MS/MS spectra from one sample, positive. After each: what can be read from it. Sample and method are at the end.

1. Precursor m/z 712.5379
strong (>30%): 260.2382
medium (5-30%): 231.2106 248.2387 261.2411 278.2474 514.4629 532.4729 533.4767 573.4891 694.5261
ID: Composition C40H74NO9+; not identified further. Observed at 575 s.

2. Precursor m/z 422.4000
strong (>30%): 96.0441 [C5H6NO+] 324.3273 348.3260 [C23H42NO+ loss of C4H10O] 405.3966 422.3983 [C27H52NO2+ precursor]
medium (5-30%): 139.1124 [C9H15O+] 153.1154 170.1181 [C9H16NO2+] 306.3169 325.3329
ID: Tentative composition C27H52NO2+. Observed at 629 s.

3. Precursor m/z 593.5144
strong (>30%): 313.2740 [C19H37O3+] 337.2736 [C21H37O3+]
medium (5-30%): 95.0865 109.1006 [C8H13+] 245.2273 263.2367 [C18H31O+] 314.2774 338.2782 575.5035 [C37H67O4+ loss of H2O] 576.5078
ID: Tentative composition C37H69O5+. Observed at 639 s.

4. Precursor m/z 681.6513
strong (>30%): 381.3846 [C24H49N2O+] 645.6309 [C42H81N2O2+ loss of 2 H2O] 646.6326
medium (5-30%): 100.1128 [C6H14N+] 364.3597 382.3896 647.6405 663.6340 664.6385
weak (<5%): 365.3627
ID: [M+H]+ of C42H84N2O4; a weak lead is CCCCCCC(O)CCCCCCCCCCC(=O)NCCCCCCNC(=O)CCCCCCCCCCC(O)CCCCCC or something close to it. Observed at 580 s.
Ranked candidates for C42H84N2O4 [M+H]+: CCCCCCC(O)CCCCCCCCCCC(=O)NCCCCCCNC(=O)CCCCCCCCCCC(O)CCCCCC 0.51 | CCCCCCCCC(O)CCCCCCCCC(=O)NCCCCCCNC(=O)CCCCCCCCC(O)CCCCCCCC 0.04 | something else 0.45

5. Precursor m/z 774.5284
strong (>30%): 184.0726 [C5H15NO4P+] 615.4969 [C39H67O5+]
medium (5-30%): 277.2160 [C18H29O2+] 339.2962 493.3916 533.4189 [C33H57O5+] 597.4905 616.5005 633.5085 [C39H69O6+] 760.4890
ID: Tentative composition C41H77NO10P+. Observed at 548 s.

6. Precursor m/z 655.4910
strong (>30%): 655.4918 [C39H68NaO6+ precursor]
medium (5-30%): 317.2089 [C18H30NaO3+] 373.2359
weak (<5%): 318.2140 319.2223 320.2257 337.2766 339.2882 [C21H39O3+] 374.2380 375.2554
ID: Tentative composition C39H68NaO6+. Observed at 654 s.

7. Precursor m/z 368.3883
strong (>30%): 368.3888 [C24H50NO+ precursor]
medium (5-30%): 144.1382 [C8H18NO+]
weak (<5%): 88.0756 [C4H10NO+] 102.0928 145.1454 256.2646 312.3281 366.3715
ID: [M+H]+ of C24H49NO; a weak lead is 14-methyl-N-octylpentadecanamide, CCCCCCCCNC(=O)CCCCCCCCCCCCC(C)C or something close to it. Observed at 621 s.

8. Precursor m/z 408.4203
strong (>30%): 408.4209 [C27H54NO+ precursor]
medium (5-30%): 156.1384 [C9H18NO+]
weak (<5%): 85.1041 128.1457 157.1424 242.2846 [C16H36N+] 296.3315 [C20H42N+] 297.3333 324.3279 380.4270
ID: C27H54NO+; most likely C27H53NO as [M+H]+. No structure assigned. Observed at 662 s.

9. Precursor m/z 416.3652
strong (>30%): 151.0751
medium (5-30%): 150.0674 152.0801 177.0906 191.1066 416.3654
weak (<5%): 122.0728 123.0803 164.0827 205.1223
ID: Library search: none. Formula candidates: C24H51NO2P+ (80% of fragment height). Observed at 654 s.

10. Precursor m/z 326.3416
strong (>30%): 284.2951 [C18H38NO+ loss of C3H6]
medium (5-30%): 285.2991 324.3232 326.3406 [C21H44NO+ precursor]
weak (<5%): 266.2857 286.3005
ID: C21H44NO+; most likely C21H43NO as [M+H]+. No structure assigned. A better scan would help confirm this. Observed at 592 s.

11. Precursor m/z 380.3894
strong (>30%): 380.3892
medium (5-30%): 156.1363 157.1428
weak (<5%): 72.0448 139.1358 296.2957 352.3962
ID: Composition C25H50NO+; not identified further. A better scan would help confirm this. Observed at 624 s.

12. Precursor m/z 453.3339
strong (>30%): 187.0368 [C9H8NaO3+]
medium (5-30%): 188.0395 453.3351 [C28H46NaO3+ precursor]
weak (<5%): 205.0465
ID: Tentative composition C28H46NaO3+. Observed at 641 s.
Ranked candidates for C28H46O3 [M+Na]+: Cc1c(O)cc2c(c1C=O)OC(C)(CCCC(C)CCCC(C)CCCC(C)C)CC2 0.11 | Cc1cc(O)c(C=O)c2c1OC(C)(CCCC(C)CCCC(C)CCCC(C)C)CC2 0.10 | CC(=O)c1c(O)ccc2c1OC(C)(CCCC(C)CCCC(C)CCCC(C)C)CC2 0.06 | CC(=O)c1cc2c(cc1O)OC(C)(CCCC(C)CCCC(C)CCCC(C)C)CC2 0.04 | something else 0.69

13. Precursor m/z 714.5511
strong (>30%): 262.2533 [C18H32N+]
medium (5-30%): 250.2532 [C17H32N+] 263.2560 280.2641 [C18H34NO+] 504.4782 [C33H62NO2+] 516.4783 [C34H62NO2+] 517.4824 534.4882 [C34H64NO3+] 535.4930 696.5410 [C40H74NO8+ loss of H2O]
ID: Tentatively the lipid HexCer 34:2;O3 (C40H75NO9, [M+H]+). Observed at 597 s.

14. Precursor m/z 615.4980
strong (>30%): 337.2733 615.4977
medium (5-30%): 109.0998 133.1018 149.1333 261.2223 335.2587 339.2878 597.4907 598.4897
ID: Composition C39H67O5+; not identified further. A better scan would help confirm this. Observed at 630 s.

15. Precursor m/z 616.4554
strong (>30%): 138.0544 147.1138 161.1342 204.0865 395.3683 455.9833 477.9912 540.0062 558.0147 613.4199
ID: Tentative composition C37H62NO6+. A better scan would help confirm this. Some main peaks are unassigned, so the spectrum may be mixed. Observed at 543 s.

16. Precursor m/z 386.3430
strong (>30%): 105.0699 [C8H9+] 386.3411 [C26H44NO+ precursor]
medium (5-30%): 95.0878 122.0965 [C8H12N+] 148.0760 [C9H10NO+] 383.4442 384.3323
weak (<5%): 105.0485 135.1143 232.1718
ID: Tentatively the lipid FA 18:1 amide of phenethylamine (C26H43NO, [M+H]+). Observed at 572 s.

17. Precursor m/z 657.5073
strong (>30%): 657.5074 [C39H70NaO6+ precursor]
medium (5-30%): 319.2256 [C20H31O3+] 655.4910
weak (<5%): 301.2171 [C20H29O2+] 320.2298 339.2891 [C21H39O3+] 340.2935 361.2739 [C23H37O3+] 375.2519 [C23H35O4+] 376.2551
ID: Composition C39H70NaO6+; not identified further. Observed at 649 s.

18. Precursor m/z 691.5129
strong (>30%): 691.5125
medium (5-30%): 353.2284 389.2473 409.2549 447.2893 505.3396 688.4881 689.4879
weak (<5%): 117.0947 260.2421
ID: Tentative composition C39H72NaO8+. A better scan would help confirm this. Observed at 574 s.

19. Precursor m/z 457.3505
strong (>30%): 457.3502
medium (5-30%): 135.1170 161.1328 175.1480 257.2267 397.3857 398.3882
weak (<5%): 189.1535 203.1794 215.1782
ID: Composition C24H50NaO6+; not identified further. This ion alone may not settle the call. Observed at 515 s.

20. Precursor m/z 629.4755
strong (>30%): 629.4756 [C37H66NaO6+ precursor]
medium (5-30%): 317.2098 [C20H29O3+] 373.2348 [C21H34NaO4+]
weak (<5%): 165.0913 [C10H13O2+] 179.1439 [C12H19O+] 313.2731 [C19H37O3+] 318.2130 374.2427 [C21H35NaO4+•] 429.3765 430.3743
ID: Tentative composition C37H66NaO6+. Observed at 653 s.

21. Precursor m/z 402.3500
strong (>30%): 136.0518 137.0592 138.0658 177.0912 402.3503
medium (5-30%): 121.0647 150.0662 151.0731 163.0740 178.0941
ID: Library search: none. Formula: undetermined. Low-mass fragments fit 138.0658 C6H8N3O+, 121.0647 C8H9O+. Observed at 638 s.

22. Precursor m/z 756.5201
strong (>30%): 184.0737 [C5H15NO4P+] 599.5041 [C39H67O4+] 615.4982 [C39H67O5+]
medium (5-30%): 93.0683 277.2132 339.2903 [C21H39O3+] 597.4933 600.5075 616.5017 617.5078
ID: Tentative composition C41H75NO9P+. Class: Glycerophospholipids. Observed at 582 s.

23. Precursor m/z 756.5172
strong (>30%): 597.4867 598.4900
medium (5-30%): 184.0733 [C5H15NO4P+] 261.2217 [C18H29O+] 263.2378 [C18H31O+] 337.2722 [C21H37O3+] 599.4944
weak (<5%): 149.1350 304.2616 317.2466 [C21H33O2+]
ID: Tentatively the lipid PE 36:4;O (C41H74NO9P, [M+H]+). Observed at 551 s.

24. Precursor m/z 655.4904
strong (>30%): 655.4913 [C39H68NaO6+ precursor]
weak (<5%): 301.2134 [C18H30NaO2+] 319.2257 [C20H31O3+] 320.2297 335.2577 [C21H35O3+] 337.2773 338.2769 339.2862 [C19H40NaO3+] 375.2525 [C23H35O4+] 376.2554
ID: C39H68NaO6+; most likely C39H68O6 as [M+Na]+. No structure assigned. Class: Glycerolipids. Observed at 628 s.

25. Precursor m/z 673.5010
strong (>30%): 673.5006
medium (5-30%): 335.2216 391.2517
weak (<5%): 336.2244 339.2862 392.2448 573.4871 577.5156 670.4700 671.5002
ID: Tentative composition C39H70NaO7+. This ion alone may not settle the call. Observed at 626 s.

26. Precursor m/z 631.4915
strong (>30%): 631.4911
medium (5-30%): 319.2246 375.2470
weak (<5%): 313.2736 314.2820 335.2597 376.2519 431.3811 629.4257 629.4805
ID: Composition C37H68NaO6+; not identified further. A better scan would help confirm this. Observed at 648 s.

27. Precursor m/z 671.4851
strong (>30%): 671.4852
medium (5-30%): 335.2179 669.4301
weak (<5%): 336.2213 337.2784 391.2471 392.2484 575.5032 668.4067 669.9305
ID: Tentative composition C39H68NaO7+. A better scan would help confirm this. Observed at 605 s.

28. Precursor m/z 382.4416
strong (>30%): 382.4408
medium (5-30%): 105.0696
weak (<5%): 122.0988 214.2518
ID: Tentative composition C26H56N+. A better scan would help confirm this. Observed at 573 s.

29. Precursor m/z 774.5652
strong (>30%): 184.0737 [C5H15NO4P+]
medium (5-30%): 185.0768 335.2582 [C21H35O3+] 756.5542 [C42H79NO8P+ loss of H2O] 757.5574
weak (<5%): 336.2620
ID: Tentatively the lipid PC 34:2;O (C42H80NO9P, [M+H]+). Observed at 577 s.

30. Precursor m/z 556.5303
strong (>30%): 264.2687 [C18H34N+] 282.2793 [C18H36NO+] 300.2903 [C18H38NO2+] 538.5205 [C34H68NO3+ loss of H2O] 539.5231
medium (5-30%): 252.2726 256.2644 283.2837 318.3034 520.5073 [C34H66NO2+ loss of 2 H2O]
ID: Tentatively the lipid Cer 34:0;O3 (C34H69NO4, [M+H]+). Observed at 661 s.

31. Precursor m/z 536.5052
strong (>30%): 262.2530 [C18H32N+]
medium (5-30%): 250.2537 [C17H32N+] 263.2563 280.2633 [C18H34NO+] 281.2666
weak (<5%): 94.0658 256.2642 264.2584 282.2773 518.4941 [C34H64NO2+ loss of H2O]
ID: Tentatively the lipid Cer 34:2;O2 (C34H65NO3, [M+H]+). Observed at 663 s.

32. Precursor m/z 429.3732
strong (>30%): 165.0910 [C10H13O2+] 167.0703
medium (5-30%): 149.0966 [C10H13O+] 151.0753 [C9H11O2+] 163.1114 [C11H15O+] 165.0554 177.0911 [C11H13O2+] 191.1064 [C12H15O2+] 205.1221 [C13H17O2+] 429.3741 [C29H49O2+ precursor]
ID: Tentative composition C29H49O2+. Observed at 642 s.
Ranked candidates: Cc1c(C)c2c(c(C)c1O)C=CC(C)(CCCC(C)CCCC(C)CCCC(C)C)O2 as [M+H]+ 0.30 | Tocopherylquinone, CC1=C(C)C(=O)C(CCC(C)(O)CCCC(C)CCCC(C)CCCC(C)C)=C(C)C1=O as [M+H-H2O]+ 0.07 | something else 0.63

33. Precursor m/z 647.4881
strong (>30%): 647.4872 [C37H68NaO7+ precursor]
medium (5-30%): 335.2184 [C18H32NaO4+] 391.2441 [C21H36NaO5+]
weak (<5%): 313.2759 336.2222 392.2484 645.4632
ID: C37H68NaO7+; most likely C37H68O7 as [M+Na]+. No structure assigned. Observed at 623 s.

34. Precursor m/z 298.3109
strong (>30%): 256.2639 [C16H34NO+ loss of C3H6] 298.3099 [C19H40NO+ precursor]
medium (5-30%): 257.2650
weak (<5%): 88.0734 102.0888 116.1074 [C6H14NO+] 238.2560 280.3067
ID: C19H40NO+; most likely C19H39NO as [M+H]+. No structure assigned. Class: Fatty Acyls. A better scan would help confirm this. Observed at 557 s.

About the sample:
Source given for the study: food metagenome
MS platform: maXis
Extract: ethanol-water
Method: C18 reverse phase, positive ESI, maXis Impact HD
Material: food
Title: GFOP - Food - Plate1-26;28
